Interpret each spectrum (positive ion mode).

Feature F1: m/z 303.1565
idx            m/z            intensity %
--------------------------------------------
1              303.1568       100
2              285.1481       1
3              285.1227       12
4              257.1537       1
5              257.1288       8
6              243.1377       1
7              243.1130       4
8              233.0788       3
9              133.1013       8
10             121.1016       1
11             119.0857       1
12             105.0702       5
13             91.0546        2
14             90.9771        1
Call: Ion formula probably C16H24NaO4+. RT 359 s.

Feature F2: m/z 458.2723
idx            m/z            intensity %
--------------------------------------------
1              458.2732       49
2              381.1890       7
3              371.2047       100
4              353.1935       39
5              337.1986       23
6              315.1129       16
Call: Tentative formulas, best first: C27H40NO3S+, score 0.54; C21H41NNaO8+, score 0.46. The first would be C27H39NO3S as [M+H]+. Assuming C27H40NO3S+: fragment formulas: 381.1890 C24H29O2S+, 371.2047 C23H31O2S+, 353.1935 C23H29OS+, 337.1986 C23H29S+. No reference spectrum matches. RT 359 s.

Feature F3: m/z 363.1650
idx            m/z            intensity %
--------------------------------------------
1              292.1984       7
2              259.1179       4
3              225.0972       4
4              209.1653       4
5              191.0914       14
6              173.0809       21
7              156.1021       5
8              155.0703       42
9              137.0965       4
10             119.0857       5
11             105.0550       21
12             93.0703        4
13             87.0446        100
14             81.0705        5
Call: [M+H]+ of C16H26O9; best candidate, uncertain: CC(O)CC(=O)OC(C)CC(=O)OC(C)CC(=O)OC(C)CC(=O)O. Likely class: Carboxylic acids and derivatives. Estimated probability 0.68. RT 369 s.
Annotated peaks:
- 81.0705 C6H9+
- 87.0446 C4H7O2+
- 105.0550 C4H9O3+
- 119.0857 C9H11+
- 137.0965 C9H13O+
- 155.0703 C8H11O3+
- 173.0809 C8H13O4+
- 191.0914 C8H15O5+
- 225.0972 C8H17O7+
- 259.1179 C12H19O6+
Possible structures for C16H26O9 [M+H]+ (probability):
- CC(O)CC(=O)OC(C)CC(=O)OC(C)CC(=O)OC(C)CC(=O)O 0.68
- other 0.32

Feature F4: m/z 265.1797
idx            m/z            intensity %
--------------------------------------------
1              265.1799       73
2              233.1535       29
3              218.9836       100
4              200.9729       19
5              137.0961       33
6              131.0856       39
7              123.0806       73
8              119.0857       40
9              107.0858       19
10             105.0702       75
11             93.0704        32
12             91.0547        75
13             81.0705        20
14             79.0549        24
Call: Composition C16H25O3+; not identified further. Estimated probability 1.00. RT 371 s.
Annotated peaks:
- 79.0549 C6H7+
- 81.0705 C6H9+
- 91.0547 C7H7+
- 93.0704 C7H9+
- 105.0702 C8H9+
- 107.0858 C8H11+
- 119.0857 C9H11+
- 123.0806 C8H11O+
- 131.0856 C10H11+
- 137.0961 C9H13O+
- 233.1535 C15H21O2+ (CH4O lost)
- 265.1799 C16H25O3+ precursor

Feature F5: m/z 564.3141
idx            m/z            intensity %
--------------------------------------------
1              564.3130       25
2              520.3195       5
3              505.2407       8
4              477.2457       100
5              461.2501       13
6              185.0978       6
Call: C28H47NNaO9+; most likely C28H47NO9 as [M+Na]+. No structure assigned. Another ion of the same compound would help confirm this. Estimated probability 0.75. RT 372 s.
Annotated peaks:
- 461.2501 C24H38NaO7+
- 477.2457 C24H38NaO8+ (C4H9NO lost)
- 505.2407 C25H38NaO9+ (C3H9N lost)
- 564.3130 C28H47NNaO9+ precursor

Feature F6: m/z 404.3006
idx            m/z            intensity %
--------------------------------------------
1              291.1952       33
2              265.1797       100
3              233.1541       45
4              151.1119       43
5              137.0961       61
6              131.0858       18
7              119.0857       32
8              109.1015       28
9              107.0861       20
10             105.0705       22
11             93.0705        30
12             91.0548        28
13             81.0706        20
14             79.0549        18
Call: Ion formula probably C21H42NO6+. Estimated probability 0.61. RT 375 s.
Annotated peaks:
- 79.0549 C6H7+
- 81.0706 C6H9+
- 91.0548 C7H7+
- 93.0705 C7H9+
- 105.0705 C8H9+
- 107.0861 C8H11+
- 109.1015 C8H13+
- 119.0857 C9H11+
- 131.0858 C10H11+
- 137.0961 C9H13O+
- 151.1119 C10H15O+
- 291.1952 C18H27O3+

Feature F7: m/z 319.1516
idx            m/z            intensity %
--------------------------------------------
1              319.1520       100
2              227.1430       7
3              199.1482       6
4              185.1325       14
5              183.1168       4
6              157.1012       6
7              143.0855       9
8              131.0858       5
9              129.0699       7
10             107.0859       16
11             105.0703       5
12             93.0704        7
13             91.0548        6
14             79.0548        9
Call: Ion formula probably C16H24NaO5+. Estimated probability 0.70. RT 378 s.
Annotated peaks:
- 79.0548 C6H7+
- 91.0548 C7H7+
- 93.0704 C7H9+
- 105.0703 C8H9+
- 107.0859 C8H11+
- 129.0699 C10H9+
- 131.0858 C10H11+
- 143.0855 C11H11+
- 157.1012 C12H13+
- 183.1168 C14H15+
- 185.1325 C14H17+
- 199.1482 C15H19+
- 227.1430 C16H19O+ (H5NaO4 lost)
- 319.1520 C16H24NaO5+ precursor

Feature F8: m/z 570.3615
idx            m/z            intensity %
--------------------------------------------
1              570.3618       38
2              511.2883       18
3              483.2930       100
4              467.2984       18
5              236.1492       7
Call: C28H53NNaO9+; most likely C28H53NO9 as [M+Na]+. No structure assigned. Another ion of the same compound would help confirm this. Estimated probability 0.89. RT 380 s.
Annotated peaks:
- 236.1492 C10H22NO5+
- 467.2984 C24H44NaO7+
- 483.2930 C24H44NaO8+ (C4H9NO lost)
- 511.2883 C25H44NaO9+ (C3H9N lost)
- 570.3618 C28H53NNaO9+ precursor

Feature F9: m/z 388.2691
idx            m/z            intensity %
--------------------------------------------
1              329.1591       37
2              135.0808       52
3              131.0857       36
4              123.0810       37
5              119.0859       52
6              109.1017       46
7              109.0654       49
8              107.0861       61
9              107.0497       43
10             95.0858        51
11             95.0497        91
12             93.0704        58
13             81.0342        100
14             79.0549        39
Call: Ion formula probably C20H38NO6+. Estimated probability 0.61. RT 397 s.
Annotated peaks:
- 79.0549 C6H7+
- 81.0342 C5H5O+
- 93.0704 C7H9+
- 95.0497 C6H7O+
- 95.0858 C7H11+
- 107.0497 C7H7O+
- 107.0861 C8H11+
- 109.0654 C7H9O+
- 109.1017 C8H13+
- 119.0859 C9H11+
- 123.0810 C8H11O+
- 131.0857 C10H11+
- 135.0808 C9H11O+

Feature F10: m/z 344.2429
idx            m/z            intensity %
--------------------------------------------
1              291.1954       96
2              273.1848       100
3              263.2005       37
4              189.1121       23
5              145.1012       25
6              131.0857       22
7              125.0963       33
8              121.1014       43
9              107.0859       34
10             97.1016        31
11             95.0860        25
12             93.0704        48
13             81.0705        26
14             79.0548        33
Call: A weak lead: FA 18:3;O3, C18H30O5, [M+NH4]+. Estimated probability 0.55. RT 397 s.
Annotated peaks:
- 79.0548 C6H7+
- 81.0705 C6H9+
- 93.0704 C7H9+
- 95.0860 C7H11+
- 97.1016 C7H13+
- 107.0859 C8H11+
- 121.1014 C9H13+
- 125.0963 C8H13O+
- 131.0857 C10H11+
- 145.1012 C11H13+
- 189.1121 C9H17O4+
- 263.2005 C17H27O2+ (CH7NO3 lost)
- 273.1848 C18H25O2+ (H9NO3 lost)
- 291.1954 C18H27O3+ (2 H2O + NH3 lost)

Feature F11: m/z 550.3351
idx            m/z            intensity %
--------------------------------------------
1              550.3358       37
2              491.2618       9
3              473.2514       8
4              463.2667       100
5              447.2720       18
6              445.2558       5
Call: C28H49NNaO8+; most likely C28H49NO8 as [M+Na]+. No structure assigned. Another ion of the same compound would help confirm this. Estimated probability 0.78. RT 402 s.
Annotated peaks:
- 445.2558 C24H38NaO6+
- 447.2720 C24H40NaO6+
- 463.2667 C24H40NaO7+ (C4H9NO lost)
- 491.2618 C25H40NaO8+ (C3H9N lost)
- 550.3358 C28H49NNaO8+ precursor

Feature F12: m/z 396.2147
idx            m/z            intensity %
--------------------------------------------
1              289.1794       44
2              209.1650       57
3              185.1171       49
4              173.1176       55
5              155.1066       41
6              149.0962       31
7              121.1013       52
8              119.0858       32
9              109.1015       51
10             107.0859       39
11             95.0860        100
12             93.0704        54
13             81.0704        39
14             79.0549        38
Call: Low-mass fragments fit 173.1176 C9H17O3+, 155.1066 C9H15O2+, 149.0962 C10H13O+, 121.1013 C9H13+, 119.0858 C9H11+, 109.1015 C8H13+, 107.0859 C8H11+, 95.0860 C7H11+, 93.0704 C7H9+, 81.0704 C6H9+, 79.0549 C6H7+. Formula: undetermined. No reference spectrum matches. RT 404 s.

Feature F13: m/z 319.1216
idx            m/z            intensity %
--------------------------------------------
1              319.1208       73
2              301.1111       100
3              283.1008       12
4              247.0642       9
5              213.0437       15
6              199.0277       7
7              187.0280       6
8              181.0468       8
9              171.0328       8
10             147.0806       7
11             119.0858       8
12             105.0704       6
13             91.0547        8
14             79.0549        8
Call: Neutral losses: H2O to 301.1111, 2 H2O to 283.1008. Tentative formulas, best first: C14H23O6S+, score 0.66. The first would be C14H22O6S as [M+H]+. Assuming C14H23O6S+: fragment formulas: 301.1111 C14H21O5S+, 283.1008 C14H19O4S+, 247.0642 C10H15O5S+, 213.0437 C6H13O6S+, 199.0277 C5H11O6S+, 187.0280 C4H11O6S+, 171.0328 C4H11O5S+, 147.0806 C10H11O+, 119.0858 C9H11+, 105.0704 C8H9+, 91.0547 C7H7+, 79.0549 C6H7+. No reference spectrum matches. RT 406 s.

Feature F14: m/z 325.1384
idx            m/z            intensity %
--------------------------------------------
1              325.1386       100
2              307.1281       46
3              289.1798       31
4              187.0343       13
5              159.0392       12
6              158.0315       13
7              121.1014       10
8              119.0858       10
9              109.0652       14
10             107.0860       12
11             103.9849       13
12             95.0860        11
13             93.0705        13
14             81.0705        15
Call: Neutral losses: H2O to 307.1281. Low-mass fragments fit 121.1014 C9H13+, 119.0858 C9H11+, 109.0652 C7H9O+, 107.0860 C8H11+, 95.0860 C7H11+, 93.0705 C7H9+, 81.0705 C6H9+. Formula: undetermined. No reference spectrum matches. RT 411 s.

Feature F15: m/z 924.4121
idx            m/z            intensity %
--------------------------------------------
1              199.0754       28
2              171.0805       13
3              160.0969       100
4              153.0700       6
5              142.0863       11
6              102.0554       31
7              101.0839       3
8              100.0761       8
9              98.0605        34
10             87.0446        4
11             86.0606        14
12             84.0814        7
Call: Low-mass fragments fit 160.0969 C7H14NO3+, 142.0863 C7H12NO2+, 102.0554 C4H8NO2+, 100.0761 C5H10NO+, 98.0605 C5H8NO+, 86.0606 C4H8NO+, 84.0814 C5H10N+. Formula: undetermined. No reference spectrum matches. RT 411 s.

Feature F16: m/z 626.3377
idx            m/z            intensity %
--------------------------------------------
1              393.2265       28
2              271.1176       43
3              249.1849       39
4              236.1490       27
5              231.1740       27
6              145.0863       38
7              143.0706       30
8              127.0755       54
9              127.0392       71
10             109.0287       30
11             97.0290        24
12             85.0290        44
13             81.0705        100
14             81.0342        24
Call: Ion formula probably C28H52NO14+. Estimated probability 0.60. RT 413 s.
Annotated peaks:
- 81.0342 C5H5O+
- 81.0705 C6H9+
- 85.0290 C4H5O2+
- 97.0290 C5H5O2+
- 109.0287 C6H5O2+
- 127.0392 C6H7O3+
- 127.0755 C7H11O2+
- 143.0706 C7H11O3+
- 145.0863 C7H13O3+
- 231.1740 C16H23O+
- 236.1490 C10H22NO5+
- 249.1849 C16H25O2+
- 271.1176 C13H19O6+

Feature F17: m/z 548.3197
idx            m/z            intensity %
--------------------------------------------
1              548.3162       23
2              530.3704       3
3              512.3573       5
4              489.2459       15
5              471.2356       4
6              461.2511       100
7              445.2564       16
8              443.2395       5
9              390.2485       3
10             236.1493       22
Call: Ion formula probably C28H47NNaO8+. Estimated probability 0.70. RT 417 s.
Annotated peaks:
- 236.1493 C10H22NO5+
- 443.2395 C24H36NaO6+
- 445.2564 C24H38NaO6+
- 461.2511 C24H38NaO7+ (C4H9NO lost)
- 489.2459 C25H38NaO8+ (C3H9N lost)
- 548.3162 C28H47NNaO8+ precursor

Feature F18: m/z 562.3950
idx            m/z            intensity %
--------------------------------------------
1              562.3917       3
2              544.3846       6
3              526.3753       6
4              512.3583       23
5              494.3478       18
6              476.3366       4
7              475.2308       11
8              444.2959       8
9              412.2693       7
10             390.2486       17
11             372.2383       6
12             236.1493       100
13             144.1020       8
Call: Ion formula probably C29H56NO9+. Estimated probability 0.51. RT 421 s.
Annotated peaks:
- 144.1020 C7H14NO2+
- 236.1493 C10H22NO5+
- 372.2383 C19H34NO6+
- 390.2486 C19H36NO7+
- 444.2959 C23H42NO7+
- 494.3478 C28H48NO6+ (CH8O3 lost)
- 512.3583 C28H50NO7+ (CH6O2 lost)
- 526.3753 C29H52NO7+ (2 H2O lost)
- 544.3846 C29H54NO8+ (H2O lost)
- 562.3917 C29H56NO9+ precursor

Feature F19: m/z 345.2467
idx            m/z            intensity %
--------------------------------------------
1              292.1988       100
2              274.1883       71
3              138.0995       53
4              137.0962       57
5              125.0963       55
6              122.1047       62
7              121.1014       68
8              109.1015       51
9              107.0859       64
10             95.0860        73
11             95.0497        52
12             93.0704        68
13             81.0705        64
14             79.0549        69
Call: C18H34NO5+; most likely C18H30O5 as [M+NH4]+. No structure assigned. What was isolated is the M+1 isotope of that ion. Estimated probability 0.86. RT 423 s.

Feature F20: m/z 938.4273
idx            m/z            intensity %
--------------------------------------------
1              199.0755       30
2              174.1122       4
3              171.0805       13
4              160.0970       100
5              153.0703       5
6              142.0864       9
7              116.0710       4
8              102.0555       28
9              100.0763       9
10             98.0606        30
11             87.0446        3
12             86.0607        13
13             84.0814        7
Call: Low-mass fragments fit 160.0970 C7H14NO3+, 142.0864 C7H12NO2+, 102.0555 C4H8NO2+, 100.0763 C5H10NO+, 98.0606 C5H8NO+, 86.0607 C4H8NO+, 84.0814 C5H10N+. Formula: undetermined. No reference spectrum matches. RT 428 s.

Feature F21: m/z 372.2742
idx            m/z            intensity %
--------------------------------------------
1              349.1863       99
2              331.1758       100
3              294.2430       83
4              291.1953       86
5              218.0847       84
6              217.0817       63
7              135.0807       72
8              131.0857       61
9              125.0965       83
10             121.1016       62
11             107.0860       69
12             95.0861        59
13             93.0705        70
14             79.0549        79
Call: Composition C20H38NO5+; not identified further. Estimated probability 1.00. RT 428 s.
Annotated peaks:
- 79.0549 C6H7+
- 93.0705 C7H9+
- 95.0861 C7H11+
- 107.0860 C8H11+
- 121.1016 C9H13+
- 125.0965 C8H13O+
- 131.0857 C10H11+
- 135.0807 C9H11O+
- 291.1953 C18H27O3+ (C2H11NO2 lost)
- 294.2430 C18H32NO2+ (C2H6O3 lost)

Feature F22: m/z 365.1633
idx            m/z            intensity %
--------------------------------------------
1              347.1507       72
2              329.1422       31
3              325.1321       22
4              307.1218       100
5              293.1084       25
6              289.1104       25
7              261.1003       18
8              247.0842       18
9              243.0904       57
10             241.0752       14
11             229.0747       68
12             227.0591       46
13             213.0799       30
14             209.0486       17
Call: Likely metal adduct ion. Estimated probability 0.74. RT 433 s.

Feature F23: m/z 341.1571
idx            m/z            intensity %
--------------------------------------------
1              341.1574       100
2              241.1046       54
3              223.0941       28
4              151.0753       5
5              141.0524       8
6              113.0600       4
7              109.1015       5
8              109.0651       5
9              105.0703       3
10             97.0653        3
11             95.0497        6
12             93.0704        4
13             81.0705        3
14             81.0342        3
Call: Ion formula probably C15H26NaO7+. Another ion of the same compound would help confirm this. Estimated probability 0.79. RT 438 s.
Annotated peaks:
- 81.0342 C5H5O+
- 81.0705 C6H9+
- 93.0704 C7H9+
- 95.0497 C6H7O+
- 97.0653 C6H9O+
- 105.0703 C8H9+
- 109.0651 C7H9O+
- 109.1015 C8H13+
- 113.0600 C6H9O2+
- 141.0524 C5H10NaO3+
- 151.0753 C9H11O2+
- 223.0941 C10H16NaO4+
- 241.1046 C10H18NaO5+
- 341.1574 C15H26NaO7+ precursor

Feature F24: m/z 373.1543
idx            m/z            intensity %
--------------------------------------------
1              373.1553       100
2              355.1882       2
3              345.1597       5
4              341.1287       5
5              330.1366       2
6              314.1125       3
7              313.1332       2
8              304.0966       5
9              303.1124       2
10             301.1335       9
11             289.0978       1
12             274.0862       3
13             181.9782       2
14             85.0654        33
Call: Neutral losses: CO to 345.1597, CH4O to 341.1287. Tentative formulas, best first: C23H21N2O3+, score 0.56. Assuming C23H21N2O3+: peaks explained: 345.1597 C22H21N2O2+, 341.1287 C22H17N2O2+, 313.1332 C21H17N2O+, 304.0966 C19H14NO3+, 303.1124 C19H15N2O2+, 301.1335 C20H17N2O+, 274.0862 C18H12NO2+, 85.0654 C5H9O+. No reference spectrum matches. RT 440 s.

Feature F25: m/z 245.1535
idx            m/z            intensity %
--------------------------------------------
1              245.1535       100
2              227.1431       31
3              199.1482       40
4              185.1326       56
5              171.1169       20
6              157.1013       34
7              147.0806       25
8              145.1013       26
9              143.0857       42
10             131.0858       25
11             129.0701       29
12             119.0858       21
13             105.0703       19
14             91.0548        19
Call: Neutral losses: H2O to 227.1431, CH2O2 to 199.1482, C2H4O2 to 185.1326. Low-mass fragments fit 171.1169 C13H15+, 157.1013 C12H13+, 145.1013 C11H13+, 143.0857 C11H11+, 131.0858 C10H11+, 129.0701 C10H9+, 119.0858 C9H11+, 105.0703 C8H9+, 91.0548 C7H7+. Possible markers: 91.0548 (benzyl or tropylium). Formula: undetermined. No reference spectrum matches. RT 445 s.

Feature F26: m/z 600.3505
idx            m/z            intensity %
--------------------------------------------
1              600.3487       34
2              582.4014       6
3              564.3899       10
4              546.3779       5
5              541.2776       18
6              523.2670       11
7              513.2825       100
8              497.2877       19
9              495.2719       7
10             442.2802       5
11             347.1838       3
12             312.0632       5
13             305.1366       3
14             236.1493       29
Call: A weak lead: LDGTS 22:6;O2, C32H51NO8, [M+Na]+. Another ion of the same compound would help confirm this. Estimated probability 0.64. RT 462 s.
Annotated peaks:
- 236.1493 C10H22NO5+
- 442.2802 C23H40NO7+
- 495.2719 C28H40NaO6+
- 497.2877 C28H42NaO6+
- 513.2825 C28H42NaO7+ (C4H9NO lost)
- 541.2776 C29H42NaO8+ (C3H9N lost)
- 600.3487 C32H51NNaO8+ precursor

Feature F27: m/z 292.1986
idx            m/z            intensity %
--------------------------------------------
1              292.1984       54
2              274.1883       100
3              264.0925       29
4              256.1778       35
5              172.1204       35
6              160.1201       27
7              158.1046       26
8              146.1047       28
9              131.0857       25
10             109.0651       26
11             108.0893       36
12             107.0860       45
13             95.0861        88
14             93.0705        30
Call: Composition C18H27O3+; not identified further. What was isolated is the M+1 isotope of that ion. RT 476 s.

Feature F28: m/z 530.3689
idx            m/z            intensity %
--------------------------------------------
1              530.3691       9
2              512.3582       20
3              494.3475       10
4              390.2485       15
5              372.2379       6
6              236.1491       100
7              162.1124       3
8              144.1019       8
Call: A weak lead: LDGTS 18:2;O2, C28H51NO8, [M+H]+. Estimated probability 0.60. RT 476 s.
Annotated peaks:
- 144.1019 C7H14NO2+
- 236.1491 C10H22NO5+
- 372.2379 C19H34NO6+
- 390.2485 C19H36NO7+
- 494.3475 C28H48NO6+ (2 H2O lost)
- 512.3582 C28H50NO7+ (H2O lost)
- 530.3691 C28H52NO8+ precursor

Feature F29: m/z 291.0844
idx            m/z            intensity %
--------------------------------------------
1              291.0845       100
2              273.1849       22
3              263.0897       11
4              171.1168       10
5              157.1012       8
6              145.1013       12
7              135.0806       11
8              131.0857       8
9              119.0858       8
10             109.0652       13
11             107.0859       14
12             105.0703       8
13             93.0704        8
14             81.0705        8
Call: Ion formula probably C13H16NaO6+. Estimated probability 0.60. RT 478 s.
Annotated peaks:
- 81.0705 C6H9+
- 93.0704 C7H9+
- 105.0703 C8H9+
- 107.0859 C8H11+
- 109.0652 C7H9O+
- 119.0858 C9H11+
- 131.0857 C10H11+
- 135.0806 C9H11O+
- 145.1013 C11H13+
- 263.0897 C12H16NaO5+ (CO lost)
- 291.0845 C13H16NaO6+ precursor

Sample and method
Source given for the study: environmental samples
MS platform: Q Exactive
Study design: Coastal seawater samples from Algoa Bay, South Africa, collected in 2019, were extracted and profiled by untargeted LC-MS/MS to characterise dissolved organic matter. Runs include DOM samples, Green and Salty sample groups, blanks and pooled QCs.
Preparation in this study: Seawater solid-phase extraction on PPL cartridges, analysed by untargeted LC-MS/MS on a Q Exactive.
Material: coastal sea water DOM
Extract: PPL solid-phase extraction
Study: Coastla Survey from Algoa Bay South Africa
